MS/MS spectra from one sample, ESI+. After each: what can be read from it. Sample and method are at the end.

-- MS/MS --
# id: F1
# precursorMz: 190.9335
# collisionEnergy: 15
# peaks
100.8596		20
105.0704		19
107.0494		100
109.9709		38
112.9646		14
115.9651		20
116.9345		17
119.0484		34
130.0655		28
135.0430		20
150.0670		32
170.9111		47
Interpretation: Neutral losses: C2H2O3 to 116.9345. RT = 13.6 min

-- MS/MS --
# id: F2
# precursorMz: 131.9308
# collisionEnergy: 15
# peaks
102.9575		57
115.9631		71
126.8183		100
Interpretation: Reads as inorganic or metal-containing ion. A better scan would help confirm this. RT = 13.6 min

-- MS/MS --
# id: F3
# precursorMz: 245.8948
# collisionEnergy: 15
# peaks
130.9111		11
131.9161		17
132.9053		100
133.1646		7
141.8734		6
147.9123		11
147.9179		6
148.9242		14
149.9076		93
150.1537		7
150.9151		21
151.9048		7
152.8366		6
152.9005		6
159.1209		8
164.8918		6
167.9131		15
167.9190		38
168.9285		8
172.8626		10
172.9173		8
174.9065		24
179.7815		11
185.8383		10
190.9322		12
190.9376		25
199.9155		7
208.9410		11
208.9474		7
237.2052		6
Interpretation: Reads as inorganic or metal-containing ion. RT = 14.2 min

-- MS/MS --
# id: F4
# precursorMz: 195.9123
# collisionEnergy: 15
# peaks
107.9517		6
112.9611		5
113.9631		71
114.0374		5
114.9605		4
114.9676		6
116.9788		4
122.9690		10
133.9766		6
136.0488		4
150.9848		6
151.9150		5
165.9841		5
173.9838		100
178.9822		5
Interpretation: Reads as inorganic or metal-containing ion. A better scan would help confirm this. The spectrum may be mixed. RT = 13.6 min

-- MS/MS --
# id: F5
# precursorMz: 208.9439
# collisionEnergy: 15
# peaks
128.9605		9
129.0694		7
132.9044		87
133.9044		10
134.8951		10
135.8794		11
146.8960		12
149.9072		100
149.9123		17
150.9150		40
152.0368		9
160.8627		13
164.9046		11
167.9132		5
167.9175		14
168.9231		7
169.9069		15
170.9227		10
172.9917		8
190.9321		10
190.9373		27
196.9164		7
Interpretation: Reads as inorganic or metal-containing ion. A better scan would help confirm this. RT = 14.1 min

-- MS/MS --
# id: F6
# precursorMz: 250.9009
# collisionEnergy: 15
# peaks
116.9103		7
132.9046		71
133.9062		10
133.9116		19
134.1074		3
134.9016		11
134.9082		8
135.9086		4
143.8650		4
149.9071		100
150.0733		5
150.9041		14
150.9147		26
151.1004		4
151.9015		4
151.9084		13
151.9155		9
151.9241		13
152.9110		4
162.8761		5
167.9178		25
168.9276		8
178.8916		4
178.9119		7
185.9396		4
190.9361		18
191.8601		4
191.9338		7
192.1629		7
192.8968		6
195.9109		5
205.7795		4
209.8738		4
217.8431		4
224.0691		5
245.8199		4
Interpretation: Reads as inorganic or metal-containing ion. RT = 14.0 min

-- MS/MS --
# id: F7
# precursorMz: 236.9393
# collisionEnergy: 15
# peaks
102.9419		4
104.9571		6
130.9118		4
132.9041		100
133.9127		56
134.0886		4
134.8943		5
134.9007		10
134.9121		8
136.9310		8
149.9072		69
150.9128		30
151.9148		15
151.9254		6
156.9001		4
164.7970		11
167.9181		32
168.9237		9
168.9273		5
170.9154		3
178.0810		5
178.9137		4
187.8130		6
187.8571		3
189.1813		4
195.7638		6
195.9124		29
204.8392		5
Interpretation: Reads as inorganic or metal-containing ion. RT = 14.1 min

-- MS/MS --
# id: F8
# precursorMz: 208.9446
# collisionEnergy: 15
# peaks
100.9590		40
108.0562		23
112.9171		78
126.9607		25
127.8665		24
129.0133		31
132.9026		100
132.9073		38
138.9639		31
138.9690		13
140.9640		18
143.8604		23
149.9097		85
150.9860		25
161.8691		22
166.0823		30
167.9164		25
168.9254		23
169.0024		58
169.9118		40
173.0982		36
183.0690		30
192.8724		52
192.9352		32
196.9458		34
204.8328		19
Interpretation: Reads as inorganic or metal-containing ion. A better scan would help confirm this. RT = 13.7 min

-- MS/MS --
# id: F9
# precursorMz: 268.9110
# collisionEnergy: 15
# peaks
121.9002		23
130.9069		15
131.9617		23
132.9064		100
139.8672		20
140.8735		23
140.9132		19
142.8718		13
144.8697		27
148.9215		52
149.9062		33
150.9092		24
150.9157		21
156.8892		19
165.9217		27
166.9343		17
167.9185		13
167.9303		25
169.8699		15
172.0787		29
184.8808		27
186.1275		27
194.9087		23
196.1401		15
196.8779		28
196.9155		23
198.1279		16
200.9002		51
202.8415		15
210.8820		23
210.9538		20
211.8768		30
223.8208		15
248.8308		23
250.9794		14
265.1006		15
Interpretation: Neutral losses: C5H7NO3 to 139.8672. RT = 13.8 min

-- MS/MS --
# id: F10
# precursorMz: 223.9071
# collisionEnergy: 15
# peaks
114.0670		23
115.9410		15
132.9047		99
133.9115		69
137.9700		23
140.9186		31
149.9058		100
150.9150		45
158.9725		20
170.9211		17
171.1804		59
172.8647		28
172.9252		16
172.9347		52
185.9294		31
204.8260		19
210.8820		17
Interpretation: Reads as inorganic or metal-containing ion. A better scan would help confirm this. RT = 13.9 min

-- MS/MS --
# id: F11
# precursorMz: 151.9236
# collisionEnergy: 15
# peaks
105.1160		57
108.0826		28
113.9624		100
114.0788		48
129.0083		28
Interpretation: Reads as inorganic or metal-containing ion. A better scan would help confirm this. RT = 14.1 min

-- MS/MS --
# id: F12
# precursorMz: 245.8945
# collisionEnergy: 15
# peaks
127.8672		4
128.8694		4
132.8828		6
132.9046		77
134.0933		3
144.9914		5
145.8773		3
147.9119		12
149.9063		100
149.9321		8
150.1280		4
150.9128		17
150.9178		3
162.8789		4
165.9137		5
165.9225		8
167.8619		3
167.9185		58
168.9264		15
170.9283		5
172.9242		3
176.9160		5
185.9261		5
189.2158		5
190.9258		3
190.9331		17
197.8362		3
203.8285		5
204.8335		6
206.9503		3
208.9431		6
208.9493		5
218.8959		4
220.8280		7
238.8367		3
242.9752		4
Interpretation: Reads as inorganic or metal-containing ion. RT = 13.8 min

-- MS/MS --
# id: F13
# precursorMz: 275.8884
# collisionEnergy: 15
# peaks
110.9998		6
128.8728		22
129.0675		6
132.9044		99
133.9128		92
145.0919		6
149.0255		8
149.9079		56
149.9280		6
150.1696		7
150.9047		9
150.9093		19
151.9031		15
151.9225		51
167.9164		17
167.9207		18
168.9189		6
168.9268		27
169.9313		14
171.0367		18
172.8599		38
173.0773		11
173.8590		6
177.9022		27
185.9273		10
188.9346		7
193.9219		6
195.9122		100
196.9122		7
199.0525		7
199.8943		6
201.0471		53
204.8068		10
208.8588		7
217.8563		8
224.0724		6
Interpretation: Reads as inorganic or metal-containing ion. RT = 13.9 min

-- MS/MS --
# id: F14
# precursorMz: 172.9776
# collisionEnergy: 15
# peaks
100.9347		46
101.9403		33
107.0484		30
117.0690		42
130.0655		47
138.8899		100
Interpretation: Reads as inorganic or metal-containing ion. A better scan would help confirm this. The spectrum may be mixed. RT = 14.0 min

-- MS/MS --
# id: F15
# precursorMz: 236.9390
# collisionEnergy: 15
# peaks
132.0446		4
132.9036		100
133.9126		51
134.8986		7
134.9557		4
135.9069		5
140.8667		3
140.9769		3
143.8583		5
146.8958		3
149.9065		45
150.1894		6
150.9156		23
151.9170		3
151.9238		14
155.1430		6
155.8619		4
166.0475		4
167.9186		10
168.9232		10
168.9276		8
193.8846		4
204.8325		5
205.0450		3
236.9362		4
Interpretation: Reads as inorganic or metal-containing ion. RT = 13.7 min

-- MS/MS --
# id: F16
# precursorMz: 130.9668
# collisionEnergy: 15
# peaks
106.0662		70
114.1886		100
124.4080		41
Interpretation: Reads as inorganic or metal-containing ion. A better scan would help confirm this. RT = 13.7 min

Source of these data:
Mass spectrometer: Waters SYNAPT G2-S
